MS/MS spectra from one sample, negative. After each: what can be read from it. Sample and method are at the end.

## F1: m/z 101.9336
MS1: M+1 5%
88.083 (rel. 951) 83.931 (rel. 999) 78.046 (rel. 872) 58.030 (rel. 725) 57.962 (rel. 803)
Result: Likely inorganic or metal-containing ion. A better scan would help confirm this. RT = 695 s CE 35.

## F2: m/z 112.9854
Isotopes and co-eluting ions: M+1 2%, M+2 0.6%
112.985 (rel. 32)[precursor] 97.466 (rel. 15) 84.990 (rel. 58)[CF3O-] 76.217 (rel. 15) 68.995 (rel. 999)[CF3-] 53.087 (rel. 17) 50.788 (rel. 14)
Result: Likely Trifluoroacetic acid, O=C(O)C(F)(F)F (C2HF3O2, [M-H]-). Class: Carboxylic acids and derivatives. RT = 698 s CE 35.
Candidates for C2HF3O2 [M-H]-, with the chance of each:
Trifluoroacetic acid, O=C(O)C(F)(F)F 0.81
other 0.19

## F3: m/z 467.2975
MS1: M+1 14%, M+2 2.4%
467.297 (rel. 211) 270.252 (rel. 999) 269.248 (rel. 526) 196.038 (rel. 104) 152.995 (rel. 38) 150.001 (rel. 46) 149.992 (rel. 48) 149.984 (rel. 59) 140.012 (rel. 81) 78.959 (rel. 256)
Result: Ion formula C22H45NO7P-; adduct and structure open. What was isolated is the M+1 isotope of that ion. RT = 693 s CE 35.

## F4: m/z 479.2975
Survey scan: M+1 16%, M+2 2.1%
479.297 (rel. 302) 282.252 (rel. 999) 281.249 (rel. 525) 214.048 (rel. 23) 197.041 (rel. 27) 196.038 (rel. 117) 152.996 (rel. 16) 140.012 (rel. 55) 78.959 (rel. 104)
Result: Ion formula C23H45NO7P-; adduct and structure open. What was isolated is the M+1 isotope of that ion. RT = 678 s CE 35.

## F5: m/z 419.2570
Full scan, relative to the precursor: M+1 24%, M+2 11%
419.256 (rel. 119)[precursor] 376.095 (rel. 28) 283.264 (rel. 999)[C18H35O2-] 199.168 (rel. 27) 152.995 (rel. 213)[C3H6O5P-] 78.959 (rel. 75)[O3P-] 72.102 (rel. 27) 71.021 (rel. 25) 56.959 (rel. 27)
Result: [M-H]- of C21H41O6P; a weak lead is CPA(18:0/0:0), CCCCCCCCCCCCCCCCCC(=O)OCC1COP(=O)(O)O1 or something close to it. Class: Glycerophospholipids. RT = 699 s CE 35.
Candidates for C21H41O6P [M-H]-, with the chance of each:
CPA(18:0/0:0), CCCCCCCCCCCCCCCCCC(=O)OCC1COP(=O)(O)O1 0.58
other 0.42

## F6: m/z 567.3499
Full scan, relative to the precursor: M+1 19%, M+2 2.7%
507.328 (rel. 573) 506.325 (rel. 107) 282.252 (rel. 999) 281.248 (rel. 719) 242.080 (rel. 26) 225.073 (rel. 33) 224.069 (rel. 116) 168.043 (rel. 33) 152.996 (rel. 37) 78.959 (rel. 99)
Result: Ion formula C27H53NO9P-; adduct and structure open. What was isolated is the M+1 isotope of that ion. RT = 676 s CE 35.

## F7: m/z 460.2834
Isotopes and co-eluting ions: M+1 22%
460.283 (rel. 576)[precursor] 399.230 (rel. 21) 263.238 (rel. 37) 196.038 (rel. 323)[C5H11NO5P-] 155.144 (rel. 52)[C10H19O-] 152.996 (rel. 41)[C3H6O5P-] 140.011 (rel. 325)[C2H7NO4P-] 122.001 (rel. 37) 110.985 (rel. 16) 78.959 (rel. 999)[O3P-]
Result: Tentatively the lipid LPE O-18:3 (C23H44NO6P, [M-H]-). RT = 673 s CE 35.

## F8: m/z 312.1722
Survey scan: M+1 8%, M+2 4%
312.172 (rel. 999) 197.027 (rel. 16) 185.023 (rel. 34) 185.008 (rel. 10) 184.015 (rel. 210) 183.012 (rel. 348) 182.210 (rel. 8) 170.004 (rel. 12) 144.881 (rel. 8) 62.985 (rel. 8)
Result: C17H27O3S-; most likely C17H28O3S as [M-H]-. No structure assigned. Class: Benzene and substituted derivatives. What was isolated is the M+1 isotope of that ion. RT = 702 s CE 35.

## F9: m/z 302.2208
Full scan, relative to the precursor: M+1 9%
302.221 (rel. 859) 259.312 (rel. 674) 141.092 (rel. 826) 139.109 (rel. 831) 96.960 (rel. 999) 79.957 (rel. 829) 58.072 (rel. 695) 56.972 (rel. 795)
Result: Ion formula C20H29O2-; adduct and structure open. What was isolated is the M+1 isotope of that ion. RT = 693 s CE 35.

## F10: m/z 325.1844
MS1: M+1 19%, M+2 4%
325.184 (rel. 999)[precursor] 239.074 (rel. 6) 198.035 (rel. 7) 197.028 (rel. 18)[C9H9O3S-] 184.020 (rel. 41)[C8H8O3S-•] 183.012 (rel. 344)[C8H7O3S-] 170.004 (rel. 10) 119.050 (rel. 5)
Result: [M-H]- of C18H30O3S; a weak lead is 4-dodecan-6-ylbenzenesulfonic acid, CCCCCCC(CCCCC)c1ccc(S(=O)(=O)O)cc1 or something close to it. RT = 695 s CE 35.
Candidates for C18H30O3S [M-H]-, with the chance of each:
4-dodecan-3-ylbenzenesulfonic acid, CCCCCCCCCC(CC)c1ccc(S(=O)(=O)O)cc1 0.30
4-dodecan-2-ylbenzenesulfonic acid, CCCCCCCCCCC(C)c1ccc(S(=O)(=O)O)cc1 0.09
4-dodecan-6-ylbenzenesulfonic acid, CCCCCCC(CCCCC)c1ccc(S(=O)(=O)O)cc1 0.03
4-(4,6,8-trimethylnonan-3-yl)benzenesulfonic acid, CCC(c1ccc(S(=O)(=O)O)cc1)C(C)CC(C)CC(C)C 0.03
other 0.55

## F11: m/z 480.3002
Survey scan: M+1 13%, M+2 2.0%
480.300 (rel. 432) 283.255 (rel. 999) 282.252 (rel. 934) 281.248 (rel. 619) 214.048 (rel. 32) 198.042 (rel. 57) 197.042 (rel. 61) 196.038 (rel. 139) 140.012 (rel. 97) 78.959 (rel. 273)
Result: Probably LPE 18:1, C23H46NO7P, as [M-H]-. What was isolated is the M+2 isotope of that ion. RT = 679 s CE 35.

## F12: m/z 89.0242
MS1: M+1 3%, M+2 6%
89.024 (rel. 999)[precursor] 71.026 (rel. 29) 71.014 (rel. 60)[C3H3O2-]
Result: [M-H]- of C3H6O3; best candidate, uncertain: Lactic acid, CC(O)C(=O)O. A better scan would help confirm this. RT = 701 s CE 35.
Candidates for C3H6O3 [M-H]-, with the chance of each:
Lactic acid, CC(O)C(=O)O 0.67
Dihydroxyacetone, O=C(CO)CO 0.07
other 0.26

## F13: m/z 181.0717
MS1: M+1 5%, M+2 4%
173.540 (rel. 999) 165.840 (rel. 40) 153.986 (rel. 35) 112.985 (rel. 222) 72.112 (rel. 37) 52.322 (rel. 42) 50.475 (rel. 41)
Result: Best ion formula, uncertain: C6H13O6-. Much of the strong signal is not assigned to this ion. RT = 673 s CE 35.

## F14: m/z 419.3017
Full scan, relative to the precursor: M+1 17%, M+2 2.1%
374.245 (rel. 99) 283.264 (rel. 999)[C18H35O2-] 281.248 (rel. 46)[C18H33O2-] 272.163 (rel. 30) 191.894 (rel. 33) 152.995 (rel. 274) 113.986 (rel. 36) 81.951 (rel. 30) 78.959 (rel. 46) 78.003 (rel. 28)
Result: Best ion formula, uncertain: C22H43O7-. RT = 692 s CE 35.

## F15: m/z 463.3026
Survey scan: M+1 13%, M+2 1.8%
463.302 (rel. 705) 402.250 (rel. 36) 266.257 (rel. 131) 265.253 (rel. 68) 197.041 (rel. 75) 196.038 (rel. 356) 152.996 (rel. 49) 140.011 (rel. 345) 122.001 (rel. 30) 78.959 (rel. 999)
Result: Probably LPE O-18:2, C23H46NO6P, as [M-H]-. What was isolated is the M+1 isotope of that ion. RT = 700 s CE 35.

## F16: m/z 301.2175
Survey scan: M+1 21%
301.217 (rel. 999)[precursor] 257.228 (rel. 501)[C19H29-] 255.233 (rel. 319) 203.181 (rel. 219)[C15H23-] 162.873 (rel. 108) 79.059 (rel. 110) 78.959 (rel. 177) 59.013 (rel. 687)[C2H3O2-]
Result: Probably FA 20:5, C20H30O2, as [M-H]-. RT = 689 s CE 35.

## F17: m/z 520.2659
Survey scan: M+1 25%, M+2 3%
452.278 (rel. 373)[C21H43NO7P-] 264.910 (rel. 16) 255.233 (rel. 999)[C16H31O2-] 213.155 (rel. 17) 196.038 (rel. 103) 196.029 (rel. 16) 162.042 (rel. 15) 152.996 (rel. 102) 140.012 (rel. 51) 78.959 (rel. 117)[O3P-]
Result: Probably LPE 16:0, C21H44NO7P, as [M-H+HCOONa]-. Another ion of the same compound would help confirm this. RT = 672 s CE 35.

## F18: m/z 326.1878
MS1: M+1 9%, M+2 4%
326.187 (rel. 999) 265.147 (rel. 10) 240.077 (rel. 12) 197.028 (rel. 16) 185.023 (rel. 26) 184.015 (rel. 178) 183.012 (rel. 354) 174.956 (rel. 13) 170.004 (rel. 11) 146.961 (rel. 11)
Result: C18H29O3S-; most likely C18H30O3S as [M-H]-. No structure assigned. Class: Benzene and substituted derivatives. What was isolated is the M+1 isotope of that ion. RT = 702 s CE 35.

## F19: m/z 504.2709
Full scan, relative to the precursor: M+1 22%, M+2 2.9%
436.283 (rel. 999)[C21H43NO6P-] 375.230 (rel. 36) 307.264 (rel. 192)[C20H35O2-] 239.238 (rel. 225)[C16H31O-] 237.222 (rel. 24) 196.038 (rel. 408) 152.995 (rel. 29) 140.011 (rel. 312) 122.001 (rel. 32) 78.959 (rel. 614)[O3P-]
Result: Probably LPE O-16:1, C21H44NO6P, as [M-H+HCOONa]-. Another ion of the same compound would help confirm this. RT = 689 s CE 35.

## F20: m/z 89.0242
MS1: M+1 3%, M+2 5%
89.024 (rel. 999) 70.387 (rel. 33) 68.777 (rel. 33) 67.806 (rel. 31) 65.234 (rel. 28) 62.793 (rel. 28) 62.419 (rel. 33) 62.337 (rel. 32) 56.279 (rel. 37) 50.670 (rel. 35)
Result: Ion formula C3H5O3-; adduct and structure open. A better scan would help confirm this. RT = 675 s CE 35.

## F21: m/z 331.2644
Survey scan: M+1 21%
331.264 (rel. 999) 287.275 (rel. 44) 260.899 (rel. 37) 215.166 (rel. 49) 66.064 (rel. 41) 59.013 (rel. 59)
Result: C22H35O2-; most likely C22H36O2 as [M-H]-. No structure assigned. RT = 686 s CE 35.

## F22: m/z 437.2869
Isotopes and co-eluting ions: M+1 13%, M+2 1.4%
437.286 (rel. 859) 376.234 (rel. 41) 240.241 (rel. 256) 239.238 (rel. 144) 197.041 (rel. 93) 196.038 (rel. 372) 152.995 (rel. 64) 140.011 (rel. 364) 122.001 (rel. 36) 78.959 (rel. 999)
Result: Ion formula C21H43NO6P-; adduct and structure open. Class: Glycerophospholipids. What was isolated is the M+1 isotope of that ion. RT = 687 s CE 35.

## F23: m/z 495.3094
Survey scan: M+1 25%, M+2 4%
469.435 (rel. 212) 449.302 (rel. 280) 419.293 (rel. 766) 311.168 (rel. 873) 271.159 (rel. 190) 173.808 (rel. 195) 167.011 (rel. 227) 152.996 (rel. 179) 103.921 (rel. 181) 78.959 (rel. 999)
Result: Best ion formula, uncertain: C24H48O8P-. Much of the strong signal is not assigned to this ion. RT = 675 s CE 35.

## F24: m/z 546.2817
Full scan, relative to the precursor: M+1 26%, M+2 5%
478.294 (rel. 336)[C23H45NO7P-] 281.248 (rel. 999)[C18H33O2-] 214.048 (rel. 27) 196.038 (rel. 124) 152.996 (rel. 47) 140.011 (rel. 47) 78.959 (rel. 108)[O3P-]
Result: Tentatively the lipid LPE 18:1 (C23H46NO7P, [M-H+HCOONa]-). Another ion of the same compound would help confirm this. RT = 681 s CE 35.

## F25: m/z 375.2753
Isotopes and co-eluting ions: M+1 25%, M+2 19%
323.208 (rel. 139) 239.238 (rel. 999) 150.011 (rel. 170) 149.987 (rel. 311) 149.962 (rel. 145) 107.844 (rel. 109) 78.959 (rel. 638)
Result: Ion formula C20H39O6-; adduct and structure open. A better scan would help confirm this. RT = 697 s CE 35.

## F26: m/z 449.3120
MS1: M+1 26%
434.161 (rel. 87) 281.248 (rel. 999)[C18H33O2-] 250.815 (rel. 70) 190.993 (rel. 75) 167.011 (rel. 152) 110.985 (rel. 111) 78.959 (rel. 260) 68.071 (rel. 63)
Result: Best ion formula, uncertain: C23H45O8-. Another ion of the same compound would help confirm this. RT = 695 s CE 35.

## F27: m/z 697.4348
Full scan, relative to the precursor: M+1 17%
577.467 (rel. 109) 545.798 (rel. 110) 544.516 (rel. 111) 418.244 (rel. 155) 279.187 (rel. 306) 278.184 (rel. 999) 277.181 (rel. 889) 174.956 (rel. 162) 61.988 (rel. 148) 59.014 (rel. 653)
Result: Best ion formula, uncertain: C40H59N2O8-. What was isolated is the M+2 isotope of that ion. RT = 683 s CE 35.

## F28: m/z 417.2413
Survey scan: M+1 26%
417.241 (rel. 97)[precursor] 385.718 (rel. 15) 282.251 (rel. 18) 281.248 (rel. 999)[C18H33O2-] 152.995 (rel. 233)[C3H6O5P-] 94.998 (rel. 14) 78.959 (rel. 30) 70.979 (rel. 16)
Result: [M-H]- of C21H39O6P; a weak lead is CPA(18:1(9Z)/0:0), CCCCCCCCC=CCCCCCCCC(=O)OCC1COP(=O)(O)O1 or something close to it. RT = 702 s CE 35.
Candidates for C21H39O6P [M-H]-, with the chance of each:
CPA(18:1(9Z)/0:0), CCCCCCCCC=CCCCCCCCC(=O)OCC1COP(=O)(O)O1 0.66
other 0.34

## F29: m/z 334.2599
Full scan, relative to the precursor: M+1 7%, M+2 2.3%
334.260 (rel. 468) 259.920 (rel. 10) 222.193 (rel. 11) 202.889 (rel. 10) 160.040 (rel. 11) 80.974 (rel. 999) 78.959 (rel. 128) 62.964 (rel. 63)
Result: C18H38O3P-; most likely C18H39O3P as [M-H]-. No structure assigned. What was isolated is the M+1 isotope of that ion. RT = 673 s CE 35.

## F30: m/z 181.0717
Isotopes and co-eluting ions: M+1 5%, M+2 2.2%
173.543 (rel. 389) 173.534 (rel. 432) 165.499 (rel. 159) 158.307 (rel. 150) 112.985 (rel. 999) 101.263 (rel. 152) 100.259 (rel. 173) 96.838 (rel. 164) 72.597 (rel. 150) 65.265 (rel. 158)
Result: Best ion formula, uncertain: C6H13O6-. A better scan would help confirm this. Much of the strong signal is not assigned to this ion. RT = 684 s CE 35.

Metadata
Source: Homo sapiens
Mass spectrometer: Thermo Fusion Tribrid Orbitrap
Sample metadata: material: colon biopsy; treatment: after FMT-AID; clinical group: ulcerative colitis; sample source: Biopsy; chromatography: Reversed phase; ACQUITY UPLC CSH C18 (100 x 1 mm, 1.7 um); factor: Post-FMT
Project: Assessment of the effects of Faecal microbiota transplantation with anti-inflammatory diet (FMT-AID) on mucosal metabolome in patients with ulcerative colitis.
